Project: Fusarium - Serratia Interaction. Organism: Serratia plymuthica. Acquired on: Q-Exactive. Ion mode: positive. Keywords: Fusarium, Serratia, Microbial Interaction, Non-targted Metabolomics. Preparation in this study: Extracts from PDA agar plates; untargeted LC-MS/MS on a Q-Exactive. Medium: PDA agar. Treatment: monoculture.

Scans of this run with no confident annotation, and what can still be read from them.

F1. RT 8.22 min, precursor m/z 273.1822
84.0446 <16> (C4H6NO+)
86.0965 <43> (C5H12N+)
112.1121 <40> (C7H14N+)
114.0550 <13> (C5H8NO2+)
128.0344 <16> (C5H6NO3+)
129.0546 <19> (C6H9O3+)
140.0344 <51> (C6H6NO3+)
157.0862 <17> (C8H13O3+)
158.1173 <17> (C8H16NO2+)
160.0619 <13>
170.0815 <30> (C8H12NO3+)
186.0400 <78>
186.1126 <18> (C9H16NO3+ loss of C4H9NO)
202.1078 <44> (C9H16NO4+ loss of C4H9N)
214.1081 <13> (C10H16NO4+ loss of C3H9N)
228.1235 <100> (C11H18NO4+ loss of C2H7N)
232.9284 <39>
250.9379 <14>
-> C13H25N2O4+; most likely C13H24N2O4 as [M+H]+. No structure assigned. Class: Carboxylic acids and derivatives. This scan alone may not settle the call.

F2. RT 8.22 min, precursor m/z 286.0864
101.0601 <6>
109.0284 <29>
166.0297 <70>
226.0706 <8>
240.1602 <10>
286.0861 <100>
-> Low-mass fragments fit 101.0601 C5H9O2+. Ranked ion formulas (unconfirmed): C19H12NO2+ 0.73. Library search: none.

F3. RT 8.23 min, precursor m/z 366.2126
79.9675 <3>
92.9535 <4>
111.0443 <35> (C6H7O2+)
129.0547 <10> (C6H9O3+)
130.8310 <4>
143.0703 <100> (C7H11O3+)
161.0800 <5> (C7H13O4+)
197.0807 <5> (C10H13O4+)
202.1136 <4>
239.0929 <15>
239.7769 <5>
253.1060 <8> (C13H17O5+)
269.1589 <4> (C11H25O7+ loss of C5H7NO)
271.1172 <56> (C13H19O6+ loss of C3H13NO2)
-> Ion formula probably C16H32NO8+.
